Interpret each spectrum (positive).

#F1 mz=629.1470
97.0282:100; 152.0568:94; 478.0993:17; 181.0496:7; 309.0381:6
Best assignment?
Likely formula C20H25N10O12P ([M+H]+, ion C20H26N10O12P+). Likely class: Purine nucleotides. Estimated probability 0.93. Retention time: 71 s.
Chance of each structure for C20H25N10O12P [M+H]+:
Nc1nc2c(ncn2C2OC(COP(=O)(O)OC3C(CO)OC(n4cnc5c(=O)[nH]c(N)nc54)C3O)C(O)C2O)c(=O)[nH]1 26%
Nc1nc2c(ncn2C2OC(COP(=O)(O)OC3C(O)C(CO)OC3n3cnc4c(=O)[nH]c(N)nc43)C(O)C2O)c(=O)[nH]1 15%
Nc1nc2c(ncn2C2OC(COP(=O)(O)OCC3OC(n4cnc5c(=O)[nH]c(N)nc54)C(O)C3O)C(O)C2O)c(=O)[nH]1 9%
none of these 50%

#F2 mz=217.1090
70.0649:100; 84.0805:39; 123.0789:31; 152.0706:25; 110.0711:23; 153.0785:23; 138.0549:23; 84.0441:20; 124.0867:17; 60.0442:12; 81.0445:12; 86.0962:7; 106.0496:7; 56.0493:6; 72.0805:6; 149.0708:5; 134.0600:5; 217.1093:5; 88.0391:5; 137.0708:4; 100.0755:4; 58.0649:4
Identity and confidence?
[M+H-H2O]+ of C11H14N4O2; best candidate, uncertain: Cyclo(his-pro), O=C1C(Cc2cnc[nH]2)N=C(O)C2CCCN12. Another ion of the same compound would help confirm this. Estimated probability 0.53. Retention time: 65 s.

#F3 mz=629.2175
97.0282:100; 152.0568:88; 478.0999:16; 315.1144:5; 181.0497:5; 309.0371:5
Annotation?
By mass alone: 97.0282 C5H5O2+. Retention time: 69 s.

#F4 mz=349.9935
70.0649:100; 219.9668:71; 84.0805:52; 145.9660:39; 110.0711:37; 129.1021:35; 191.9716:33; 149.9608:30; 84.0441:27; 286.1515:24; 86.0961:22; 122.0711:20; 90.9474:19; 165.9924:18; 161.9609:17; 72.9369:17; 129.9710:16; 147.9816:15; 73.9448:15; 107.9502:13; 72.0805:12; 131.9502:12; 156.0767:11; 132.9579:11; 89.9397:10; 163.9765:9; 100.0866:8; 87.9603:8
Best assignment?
Probably not a sample metabolite as such: iron adduct ion, FeC10H14O10+. Estimated probability 0.76. Retention time: 65 s.

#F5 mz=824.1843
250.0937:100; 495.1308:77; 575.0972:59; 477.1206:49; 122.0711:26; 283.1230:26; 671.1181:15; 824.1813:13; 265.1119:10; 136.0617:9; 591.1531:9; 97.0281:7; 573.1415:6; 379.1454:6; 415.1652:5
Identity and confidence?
By mass alone: 136.0617 C5H6N5+, 122.0711 C6H8N3+. Retention time: 71 s.

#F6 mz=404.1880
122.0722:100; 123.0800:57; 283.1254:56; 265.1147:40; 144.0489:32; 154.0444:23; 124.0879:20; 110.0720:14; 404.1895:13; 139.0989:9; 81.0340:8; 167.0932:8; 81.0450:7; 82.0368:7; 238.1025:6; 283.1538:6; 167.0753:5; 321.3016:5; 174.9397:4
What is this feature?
By mass alone: 81.0450 C4H5N2+, 81.0340 C5H5O+. Retention time: 63 s.

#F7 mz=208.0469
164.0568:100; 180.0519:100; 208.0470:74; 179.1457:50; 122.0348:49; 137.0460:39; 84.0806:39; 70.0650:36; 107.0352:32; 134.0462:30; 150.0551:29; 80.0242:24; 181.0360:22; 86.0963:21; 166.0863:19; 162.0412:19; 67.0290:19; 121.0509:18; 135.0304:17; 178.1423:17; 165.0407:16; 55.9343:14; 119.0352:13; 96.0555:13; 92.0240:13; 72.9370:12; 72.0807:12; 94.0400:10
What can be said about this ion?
Losses from the precursor: HCN to 181.0360, CO to 180.0519, CO2 to 164.0568, C2H2O3 to 134.0462. [M+H]+ of C7H5N5O3; best candidate, uncertain: Pterin-6-carboxylic acid, N=c1nc(O)c2nc(C(=O)O)cnc2[nH]1. Likely class: Pteridines and derivatives. Estimated probability 0.62. Retention time: 72 s.
Chance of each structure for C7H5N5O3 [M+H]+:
Pterin-6-carboxylic acid, N=c1nc(O)c2nc(C(=O)O)cnc2[nH]1 62%
2-amino-4-hydroxypteridine-7-carboxylic acid, Nc1nc(O)c2ncc(C(=O)O)nc2n1 23%
none of these 15%

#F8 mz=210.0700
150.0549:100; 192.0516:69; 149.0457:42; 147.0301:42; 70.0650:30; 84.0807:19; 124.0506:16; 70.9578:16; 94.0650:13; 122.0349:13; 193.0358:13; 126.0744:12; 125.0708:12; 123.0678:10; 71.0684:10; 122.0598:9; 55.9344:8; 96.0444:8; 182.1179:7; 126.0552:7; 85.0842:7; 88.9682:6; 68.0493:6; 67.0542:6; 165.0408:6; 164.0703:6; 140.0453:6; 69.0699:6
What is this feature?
By mass alone: 124.0506 C5H6N3O+, 84.0807 C5H10N+, 70.0650 C4H8N+. Often a marker: 84.0807 (lysine or pipecolate immonium), 70.0650 (proline immonium); isomers are possible. Retention time: 69 s.

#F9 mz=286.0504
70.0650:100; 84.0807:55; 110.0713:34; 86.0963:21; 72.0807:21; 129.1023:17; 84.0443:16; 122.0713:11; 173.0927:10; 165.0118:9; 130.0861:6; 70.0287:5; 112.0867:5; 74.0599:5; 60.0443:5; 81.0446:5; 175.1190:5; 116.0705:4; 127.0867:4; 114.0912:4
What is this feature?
By mass alone: 110.0713 C5H8N3+, 84.0807 C5H10N+, 70.0650 C4H8N+. Often a marker: 110.0713 (histidine immonium), 84.0807 (lysine or pipecolate immonium), 70.0650 (proline immonium); isomers are possible. Tentative formulas, best first: C10H12N3O5S+ 0.19. Retention time: 66 s.

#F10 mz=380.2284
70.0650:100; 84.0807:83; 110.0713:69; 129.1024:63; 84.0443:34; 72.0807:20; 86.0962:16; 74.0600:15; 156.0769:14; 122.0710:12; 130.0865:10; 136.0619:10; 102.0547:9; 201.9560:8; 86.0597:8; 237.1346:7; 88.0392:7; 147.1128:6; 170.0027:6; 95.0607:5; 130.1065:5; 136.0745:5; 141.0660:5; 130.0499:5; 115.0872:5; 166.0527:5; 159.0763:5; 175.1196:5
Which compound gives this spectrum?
By mass alone: 110.0713 C5H8N3+, 84.0807 C5H10N+, 70.0650 C4H8N+. Often a marker: 110.0713 (histidine immonium), 84.0807 (lysine or pipecolate immonium), 70.0650 (proline immonium); isomers are possible. Retention time: 66 s.

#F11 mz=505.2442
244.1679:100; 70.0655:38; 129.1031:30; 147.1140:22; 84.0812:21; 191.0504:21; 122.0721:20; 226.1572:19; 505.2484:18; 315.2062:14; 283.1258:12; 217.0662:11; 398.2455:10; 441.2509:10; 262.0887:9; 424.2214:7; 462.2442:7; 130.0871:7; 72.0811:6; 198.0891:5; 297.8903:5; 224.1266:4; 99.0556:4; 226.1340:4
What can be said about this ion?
By mass alone: 84.0812 C5H10N+, 72.0811 C4H10N+, 70.0655 C4H8N+. Often a marker: 84.0812 (lysine or pipecolate immonium), 70.0655 (proline immonium); isomers are possible. Retention time: 69 s.

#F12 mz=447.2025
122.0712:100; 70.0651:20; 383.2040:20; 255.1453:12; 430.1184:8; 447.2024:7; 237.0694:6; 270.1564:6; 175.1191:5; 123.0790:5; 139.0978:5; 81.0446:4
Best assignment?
By mass alone: 122.0712 C6H8N3+, 70.0651 C4H8N+. Often a marker: 70.0651 (proline immonium); isomers are possible. Retention time: 68 s.

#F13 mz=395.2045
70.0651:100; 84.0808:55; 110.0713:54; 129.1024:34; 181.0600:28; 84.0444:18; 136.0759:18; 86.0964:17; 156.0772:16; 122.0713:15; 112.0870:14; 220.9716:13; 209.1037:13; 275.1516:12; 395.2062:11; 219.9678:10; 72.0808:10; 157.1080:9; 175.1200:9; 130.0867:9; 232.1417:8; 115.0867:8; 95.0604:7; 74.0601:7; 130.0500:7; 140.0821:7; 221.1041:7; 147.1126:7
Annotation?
By mass alone: 110.0713 C5H8N3+, 84.0808 C5H10N+, 70.0651 C4H8N+. Often a marker: 110.0713 (histidine immonium), 84.0808 (lysine or pipecolate immonium), 70.0651 (proline immonium); isomers are possible. Retention time: 66 s.

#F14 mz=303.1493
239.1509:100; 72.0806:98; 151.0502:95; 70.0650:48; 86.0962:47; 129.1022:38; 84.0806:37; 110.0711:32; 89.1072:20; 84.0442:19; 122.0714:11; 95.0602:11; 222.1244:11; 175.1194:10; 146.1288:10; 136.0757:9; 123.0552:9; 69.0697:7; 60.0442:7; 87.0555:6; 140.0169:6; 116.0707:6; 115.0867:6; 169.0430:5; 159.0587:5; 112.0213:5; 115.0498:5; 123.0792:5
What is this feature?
By mass alone: 86.0962 C5H12N+, 72.0806 C4H10N+, 70.0650 C4H8N+. Often a marker: 86.0962 (leucine or isoleucine immonium), 70.0650 (proline immonium); isomers are possible. Tentative formulas, best first: C12H23N4O3S+ 0.65. Top candidate: [M+H]+ of C12H22N4O3S. Retention time: 72 s.

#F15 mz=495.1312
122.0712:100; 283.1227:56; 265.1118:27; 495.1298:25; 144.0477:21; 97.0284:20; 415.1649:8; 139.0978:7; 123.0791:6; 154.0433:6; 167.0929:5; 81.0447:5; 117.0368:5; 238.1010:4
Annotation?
By mass alone: 139.0978 C6H11N4+, 122.0712 C6H8N3+, 97.0284 C5H5O2+. Retention time: 67 s.

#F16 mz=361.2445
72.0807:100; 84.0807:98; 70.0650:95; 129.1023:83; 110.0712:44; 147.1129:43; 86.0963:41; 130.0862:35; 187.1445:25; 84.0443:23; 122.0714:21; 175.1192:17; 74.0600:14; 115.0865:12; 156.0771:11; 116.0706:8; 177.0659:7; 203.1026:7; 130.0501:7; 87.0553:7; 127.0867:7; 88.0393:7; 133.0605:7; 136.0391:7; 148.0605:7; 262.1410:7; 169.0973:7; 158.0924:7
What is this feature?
[M+H]+ of C16H32N4O5; a weak lead is Leu-Lys-Thr, CC(C)CC(N)C(=O)NC(CCCCN)C(=O)NC(C(=O)O)C(C)O or something close to it. Likely class: Polypeptides. Estimated probability 0.50. Retention time: 66 s.

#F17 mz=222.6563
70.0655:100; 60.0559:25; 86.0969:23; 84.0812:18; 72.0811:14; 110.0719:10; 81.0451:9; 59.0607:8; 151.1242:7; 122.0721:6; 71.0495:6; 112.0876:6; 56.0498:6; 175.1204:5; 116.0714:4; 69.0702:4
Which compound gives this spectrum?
No confident match or formula. Retention time: 65 s.

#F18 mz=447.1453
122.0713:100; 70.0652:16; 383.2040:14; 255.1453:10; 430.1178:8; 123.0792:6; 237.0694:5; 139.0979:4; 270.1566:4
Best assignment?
By mass alone: 122.0713 C6H8N3+, 70.0652 C4H8N+. Often a marker: 70.0652 (proline immonium); isomers are possible. Tentative formulas, best first: C19H23N6O5S+ 0.43. Retention time: 68 s.

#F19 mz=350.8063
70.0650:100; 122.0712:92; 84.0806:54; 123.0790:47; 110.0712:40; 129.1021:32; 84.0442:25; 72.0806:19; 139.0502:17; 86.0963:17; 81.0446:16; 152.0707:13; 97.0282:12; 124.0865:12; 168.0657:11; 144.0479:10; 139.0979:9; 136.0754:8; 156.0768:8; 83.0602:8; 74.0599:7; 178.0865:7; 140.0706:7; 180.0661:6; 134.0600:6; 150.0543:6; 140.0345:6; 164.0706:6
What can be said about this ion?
By mass alone: 122.0712 C6H8N3+, 84.0806 C5H10N+, 70.0650 C4H8N+. Often a marker: 84.0806 (lysine or pipecolate immonium), 70.0650 (proline immonium); isomers are possible. Retention time: 65 s.

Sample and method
Organism: Escherichia coli
Acquired on: Orbitrap ID-X
Study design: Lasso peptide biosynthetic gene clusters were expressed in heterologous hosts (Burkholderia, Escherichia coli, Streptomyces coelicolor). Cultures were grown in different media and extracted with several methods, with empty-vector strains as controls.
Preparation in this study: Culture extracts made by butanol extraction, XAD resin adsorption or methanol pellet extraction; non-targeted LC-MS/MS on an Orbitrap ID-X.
Extract: XAD resin
Method: Orbitrap ID-X LC-MS/MS
Project: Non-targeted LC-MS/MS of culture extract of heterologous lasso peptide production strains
